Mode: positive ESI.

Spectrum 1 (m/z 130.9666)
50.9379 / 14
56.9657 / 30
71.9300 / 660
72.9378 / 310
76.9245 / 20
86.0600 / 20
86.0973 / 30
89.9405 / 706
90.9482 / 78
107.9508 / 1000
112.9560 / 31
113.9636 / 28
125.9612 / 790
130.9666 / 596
Reads as inorganic or metal-containing ion. RT 0.1 min.

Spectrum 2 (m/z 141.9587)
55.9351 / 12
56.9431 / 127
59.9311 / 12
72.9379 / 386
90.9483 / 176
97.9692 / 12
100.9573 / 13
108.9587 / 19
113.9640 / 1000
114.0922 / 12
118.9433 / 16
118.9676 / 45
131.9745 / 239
Reads as inorganic or metal-containing ion. RT 0.2 min.

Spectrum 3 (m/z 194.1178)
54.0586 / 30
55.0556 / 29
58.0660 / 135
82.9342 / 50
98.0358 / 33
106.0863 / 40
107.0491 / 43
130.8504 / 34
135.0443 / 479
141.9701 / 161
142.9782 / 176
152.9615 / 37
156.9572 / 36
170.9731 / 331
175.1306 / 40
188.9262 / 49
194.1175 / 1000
Ion formula probably C11H16NO2+. This ion alone may not settle the call. RT 0.2 min.

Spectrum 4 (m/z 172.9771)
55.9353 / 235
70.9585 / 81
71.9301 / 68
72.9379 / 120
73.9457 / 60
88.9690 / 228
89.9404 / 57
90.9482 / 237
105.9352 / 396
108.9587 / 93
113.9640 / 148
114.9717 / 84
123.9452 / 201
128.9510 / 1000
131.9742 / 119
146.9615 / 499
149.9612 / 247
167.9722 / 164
Reads as inorganic or metal-containing ion. RT 0.3 min.

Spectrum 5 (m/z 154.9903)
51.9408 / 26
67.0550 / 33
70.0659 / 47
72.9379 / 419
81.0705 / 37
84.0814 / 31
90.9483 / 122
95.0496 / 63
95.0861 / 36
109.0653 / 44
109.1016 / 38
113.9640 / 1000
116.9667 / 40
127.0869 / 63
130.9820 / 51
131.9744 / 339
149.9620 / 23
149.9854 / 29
Reads as inorganic or metal-containing ion. RT 0.3 min.

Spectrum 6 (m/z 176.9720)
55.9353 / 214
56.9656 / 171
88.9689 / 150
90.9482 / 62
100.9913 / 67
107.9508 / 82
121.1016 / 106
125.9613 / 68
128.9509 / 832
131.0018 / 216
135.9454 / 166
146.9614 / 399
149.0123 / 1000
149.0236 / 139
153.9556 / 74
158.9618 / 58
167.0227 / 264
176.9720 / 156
Reads as inorganic or metal-containing ion. RT 0.6 min.

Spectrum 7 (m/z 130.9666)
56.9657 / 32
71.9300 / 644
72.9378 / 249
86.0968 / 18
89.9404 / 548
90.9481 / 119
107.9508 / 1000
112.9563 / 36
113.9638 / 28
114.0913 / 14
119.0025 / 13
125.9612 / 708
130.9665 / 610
Reads as inorganic or metal-containing ion. RT 0.8 min.

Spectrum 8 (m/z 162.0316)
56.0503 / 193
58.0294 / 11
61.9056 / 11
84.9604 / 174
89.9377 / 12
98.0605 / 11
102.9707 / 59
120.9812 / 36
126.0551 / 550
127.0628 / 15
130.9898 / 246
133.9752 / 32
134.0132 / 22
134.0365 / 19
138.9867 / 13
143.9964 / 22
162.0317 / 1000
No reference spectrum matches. Candidate ion formulas, none certain: C6H9ClNO2+ 0.38. Precursor loses CH5N to 130.9898, HCl to 126.0551. Fragments with one fitting formula: 56.0503 C3H6N+. RT 0.9 min.

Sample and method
MS platform: Q Exactive
Dose: 10 ug/ml
Project: samples run for paper
Tags: negative mode
